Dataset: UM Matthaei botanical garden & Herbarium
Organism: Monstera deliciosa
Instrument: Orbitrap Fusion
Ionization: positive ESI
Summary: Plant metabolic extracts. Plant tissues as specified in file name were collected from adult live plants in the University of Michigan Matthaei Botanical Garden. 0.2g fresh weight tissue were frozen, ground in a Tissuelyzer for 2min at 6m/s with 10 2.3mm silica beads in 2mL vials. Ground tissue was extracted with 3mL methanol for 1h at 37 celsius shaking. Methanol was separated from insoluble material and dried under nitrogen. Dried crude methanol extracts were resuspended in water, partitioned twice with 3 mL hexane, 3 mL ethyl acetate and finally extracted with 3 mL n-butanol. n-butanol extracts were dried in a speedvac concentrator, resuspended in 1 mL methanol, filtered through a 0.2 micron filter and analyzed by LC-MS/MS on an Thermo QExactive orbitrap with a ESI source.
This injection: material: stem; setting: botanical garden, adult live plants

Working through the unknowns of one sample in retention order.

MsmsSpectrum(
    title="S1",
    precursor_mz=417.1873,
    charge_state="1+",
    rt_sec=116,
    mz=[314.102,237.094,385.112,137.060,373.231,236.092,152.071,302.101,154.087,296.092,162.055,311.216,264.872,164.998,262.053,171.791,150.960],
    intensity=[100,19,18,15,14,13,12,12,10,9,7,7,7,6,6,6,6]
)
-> Ion formula probably C18H29N2O9+. This ion alone may not settle the call.
Peak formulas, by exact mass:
- 314.102 C17H16NO5+ (loss of CH13NO4)
- 302.101 C13H18O8+•
- 236.092 C12H14NO4+ (loss of C6H15NO5)
- 162.055 C9H8NO2+
- 154.087 C8H12NO2+
- 152.071 C8H10NO2+
- 137.060 C8H9O2+

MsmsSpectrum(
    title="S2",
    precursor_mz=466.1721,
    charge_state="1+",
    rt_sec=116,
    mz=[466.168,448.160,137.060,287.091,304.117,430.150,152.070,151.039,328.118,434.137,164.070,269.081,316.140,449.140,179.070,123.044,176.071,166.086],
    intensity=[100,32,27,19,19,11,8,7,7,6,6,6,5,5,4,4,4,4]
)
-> Ion formula probably C22H28NO10+.
Peak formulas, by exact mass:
- 466.168 precursor
- 448.160 C22H26NO9+ (loss of H2O)
- 430.150 C22H24NO8+ (loss of 2 H2O)
- 328.118 C18H18NO5+ (loss of C4H10O5)
- 316.140 C14H22NO7+ (loss of C8H6O3)
- 304.117 C16H18NO5+ (loss of C6H10O5)
- 287.091 C16H15O5+ (loss of C6H13NO5)
- 269.081 C16H13O4+ (loss of C6H15NO6)
- 179.070 C10H11O3+
- 176.071 C10H10NO2+
- 166.086 C9H12NO2+
- 164.070 C9H10NO2+
- 152.070 C8H10NO2+
- 151.039 C8H7O3+
- 137.060 C8H9O2+
- 123.044 C7H7O2+

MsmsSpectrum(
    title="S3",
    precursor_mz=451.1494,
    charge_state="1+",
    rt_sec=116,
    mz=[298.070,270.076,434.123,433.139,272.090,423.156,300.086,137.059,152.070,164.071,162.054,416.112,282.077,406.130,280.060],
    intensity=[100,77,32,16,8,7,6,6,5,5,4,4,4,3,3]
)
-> Losses from the precursor: NH3 to 434.123, H2O to 433.139. Ranked ion formulas (unconfirmed): C16H27N4O9S+ 0.73. Under C16H27N4O9S+: assigned ions: 434.123 C16H24N3O9S+, 433.139 C16H25N4O8S+, 423.156 C15H27N4O8S+, 416.112 C16H22N3O8S+, 300.086 C8H18N3O7S+, 298.070 C8H16N3O7S+, 272.090 C7H18N3O6S+, 164.071 C9H10NO2+, 152.070 C8H10NO2+, 137.059 C8H9O2+. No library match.

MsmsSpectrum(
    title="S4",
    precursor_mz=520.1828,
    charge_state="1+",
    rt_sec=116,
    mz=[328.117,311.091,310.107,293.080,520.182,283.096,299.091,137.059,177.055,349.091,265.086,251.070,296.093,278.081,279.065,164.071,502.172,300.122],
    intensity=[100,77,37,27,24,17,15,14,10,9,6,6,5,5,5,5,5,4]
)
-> Ion C25H30NO11+, likely [M+H]+ of C25H29NO11; structure open.
Peak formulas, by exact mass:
- 520.182 precursor
- 502.172 C25H28NO10+ (loss of H2O)
- 349.091 C17H17O8+ (loss of C8H13NO3)
- 328.117 C18H18NO5+ (loss of C7H12O6)
- 311.091 C18H15O5+
- 310.107 C18H16NO4+
- 299.091 C17H15O5+
- 293.080 C18H13O4+
- 283.096 C17H15O4+
- 279.065 C17H11O4+
- 278.081 C17H12NO3+
- 265.086 C17H13O3+
- 251.070 C16H11O3+
- 177.055 C10H9O3+
- 164.071 C9H10NO2+
- 137.059 C8H9O2+

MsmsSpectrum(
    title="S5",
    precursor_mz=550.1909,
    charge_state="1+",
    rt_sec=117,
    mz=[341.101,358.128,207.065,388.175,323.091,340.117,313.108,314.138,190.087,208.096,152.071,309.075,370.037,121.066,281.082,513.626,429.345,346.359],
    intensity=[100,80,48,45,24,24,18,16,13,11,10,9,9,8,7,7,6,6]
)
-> Ion formula probably C26H32NO12+.
Peak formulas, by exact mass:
- 388.175 C21H26NO6+ (loss of C5H6O6)
- 358.128 C19H20NO6+ (loss of C7H12O6)
- 341.101 C19H17O6+
- 340.117 C19H18NO5+
- 323.091 C19H15O5+
- 314.138 C18H20NO4+
- 313.108 C18H17O5+
- 309.075 C18H13O5+
- 208.096 C11H14NO3+
- 207.065 C11H11O4+
- 190.087 C11H12NO2+
- 152.071 C8H10NO2+

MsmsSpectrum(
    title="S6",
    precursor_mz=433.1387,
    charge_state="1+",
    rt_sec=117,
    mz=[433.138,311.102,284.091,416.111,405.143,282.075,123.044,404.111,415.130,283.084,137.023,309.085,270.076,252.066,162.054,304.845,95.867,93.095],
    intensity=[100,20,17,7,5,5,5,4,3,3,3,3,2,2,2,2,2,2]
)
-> Losses from the precursor: NH3 to 416.111, CO to 405.143. Ranked ion formulas (unconfirmed): C16H25N4O8S+ 0.72. Under C16H25N4O8S+: fragments: 416.111 C16H22N3O8S+, 415.130 C16H23N4O7S+, 405.143 C15H25N4O7S+, 404.111 C15H22N3O8S+, 311.102 C9H19N4O6S+, 284.091 C8H18N3O6S+, 283.084 C10H19O7S+, 282.075 C8H16N3O6S+, 162.054 C9H8NO2+, 137.023 C7H5O3+, 123.044 C7H7O2+. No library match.

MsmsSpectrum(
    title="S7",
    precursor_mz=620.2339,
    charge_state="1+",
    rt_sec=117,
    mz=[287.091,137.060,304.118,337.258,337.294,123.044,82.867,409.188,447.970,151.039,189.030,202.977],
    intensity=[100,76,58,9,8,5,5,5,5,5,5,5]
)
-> Ion formula probably C30H38NO13+.
Peak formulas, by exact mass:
- 304.118 C16H18NO5+
- 287.091 C16H15O5+
- 151.039 C8H7O3+
- 137.060 C8H9O2+
- 123.044 C7H7O2+

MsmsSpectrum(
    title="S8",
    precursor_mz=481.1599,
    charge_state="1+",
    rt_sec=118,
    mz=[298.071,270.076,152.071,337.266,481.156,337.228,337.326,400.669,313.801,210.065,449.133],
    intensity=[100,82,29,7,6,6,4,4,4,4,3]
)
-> Ion C25H25N2O8+, likely [M+H]+ of C25H24N2O8; structure open.
Peak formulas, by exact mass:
- 481.156 precursor
- 298.071 C16H12NO5+ (loss of C9H13NO3)
- 270.076 C15H12NO4+
- 152.071 C8H10NO2+

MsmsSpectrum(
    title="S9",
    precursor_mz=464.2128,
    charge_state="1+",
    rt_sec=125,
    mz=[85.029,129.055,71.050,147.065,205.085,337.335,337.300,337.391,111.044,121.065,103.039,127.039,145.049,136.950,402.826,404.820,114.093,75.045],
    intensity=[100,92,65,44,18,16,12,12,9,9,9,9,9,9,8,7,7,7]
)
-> Tentatively CC1OC(OCC2OC(OCCc3ccc(O)cc3)C(O)C(O)C2O)C(O)C(O)C1O or a related isomer (C20H30O11, [M+NH4]+). Class: Organooxygen compounds.
Candidates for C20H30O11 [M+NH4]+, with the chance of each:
- crosatoside B, CC1OC(OC2C(OCCc3ccc(O)cc3)OC(CO)C(O)C2O)C(O)C(O)C1O (8%)
- CC1OC(OCC2OC(Oc3ccc(CCO)cc3)C(O)C(O)C2O)C(O)C(O)C1O (7%)
- CC1OC(OCC2OC(OCCc3ccc(O)cc3)C(O)C(O)C2O)C(O)C(O)C1O (5%)
- not listed (80%)
Peak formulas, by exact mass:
- 205.085 C12H13O3+
- 147.065 C6H11O4+
- 145.049 C6H9O4+
- 129.055 C6H9O3+
- 127.039 C6H7O3+
- 121.065 C8H9O+
- 111.044 C6H7O2+
- 103.039 C4H7O3+
- 85.029 C4H5O2+
- 75.045 C3H7O2+
- 71.050 C4H7O+

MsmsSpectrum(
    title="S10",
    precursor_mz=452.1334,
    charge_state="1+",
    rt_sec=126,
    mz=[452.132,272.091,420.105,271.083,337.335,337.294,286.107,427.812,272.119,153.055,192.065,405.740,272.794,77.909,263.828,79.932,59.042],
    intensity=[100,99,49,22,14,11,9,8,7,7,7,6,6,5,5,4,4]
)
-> Ion formula probably C24H22NO8+. This ion alone may not settle the call.
Peak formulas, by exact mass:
- 452.132 precursor
- 286.107 C16H16NO4+ (loss of C8H6O4)
- 272.091 C15H14NO4+ (loss of C9H8O4)
- 271.083 C15H13NO4+•
- 192.065 C10H10NO3+
- 153.055 C8H9O3+

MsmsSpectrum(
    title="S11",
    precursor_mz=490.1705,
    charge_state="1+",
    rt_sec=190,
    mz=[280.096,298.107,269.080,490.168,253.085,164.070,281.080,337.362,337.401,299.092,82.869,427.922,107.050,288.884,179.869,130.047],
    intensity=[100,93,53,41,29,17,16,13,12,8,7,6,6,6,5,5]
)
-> Ion formula probably C24H28NO10+.
Peak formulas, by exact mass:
- 490.168 precursor
- 299.092 C17H15O5+ (loss of C7H13NO5)
- 298.107 C17H16NO4+ (loss of C7H12O6)
- 281.080 C17H13O4+
- 280.096 C17H14NO3+
- 269.080 C16H13O4+
- 164.070 C9H10NO2+
- 107.050 C7H7O+

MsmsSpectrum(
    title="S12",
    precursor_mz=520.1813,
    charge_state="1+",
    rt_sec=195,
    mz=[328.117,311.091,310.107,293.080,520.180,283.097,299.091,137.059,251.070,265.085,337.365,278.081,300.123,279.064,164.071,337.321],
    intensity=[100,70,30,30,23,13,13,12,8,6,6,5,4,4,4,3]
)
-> Ion C25H30NO11+, likely [M+H]+ of C25H29NO11; structure open.
Peak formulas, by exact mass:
- 520.180 precursor
- 328.117 C18H18NO5+ (loss of C7H12O6)
- 311.091 C18H15O5+
- 310.107 C18H16NO4+
- 300.123 C17H18NO4+
- 299.091 C17H15O5+
- 293.080 C18H13O4+
- 283.097 C17H15O4+
- 278.081 C17H12NO3+
- 265.085 C17H13O3+
- 251.070 C16H11O3+
- 137.059 C8H9O2+

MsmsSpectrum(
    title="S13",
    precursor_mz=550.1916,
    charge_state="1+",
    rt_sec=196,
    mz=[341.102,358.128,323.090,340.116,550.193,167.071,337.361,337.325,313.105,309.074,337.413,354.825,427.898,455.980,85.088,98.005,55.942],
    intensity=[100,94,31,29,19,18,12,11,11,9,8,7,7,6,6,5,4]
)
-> Ion formula probably C26H32NO12+.
Peak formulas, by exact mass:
- 550.193 precursor
- 358.128 C19H20NO6+ (loss of C7H12O6)
- 341.102 C19H17O6+
- 340.116 C16H20O8+•
- 323.090 C19H15O5+
- 309.074 C18H13O5+
- 167.071 C9H11O3+

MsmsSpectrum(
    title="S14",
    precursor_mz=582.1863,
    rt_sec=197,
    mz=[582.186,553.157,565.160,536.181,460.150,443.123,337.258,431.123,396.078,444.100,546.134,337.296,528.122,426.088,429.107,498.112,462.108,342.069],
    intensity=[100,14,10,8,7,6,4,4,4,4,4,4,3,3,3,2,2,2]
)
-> Losses from the precursor: NH3 to 565.160, CH2O2 to 536.181. Formula: undetermined. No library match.

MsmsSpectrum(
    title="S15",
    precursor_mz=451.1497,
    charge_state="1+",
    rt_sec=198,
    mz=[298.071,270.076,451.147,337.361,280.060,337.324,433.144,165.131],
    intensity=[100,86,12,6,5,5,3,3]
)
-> Ion formula probably C24H23N2O7+.
Peak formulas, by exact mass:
- 451.147 precursor
- 298.071 C16H12NO5+ (loss of C8H11NO2)
- 280.060 C16H10NO4+ (loss of C8H13NO3)
- 270.076 C15H12NO4+ (loss of C9H11NO3)
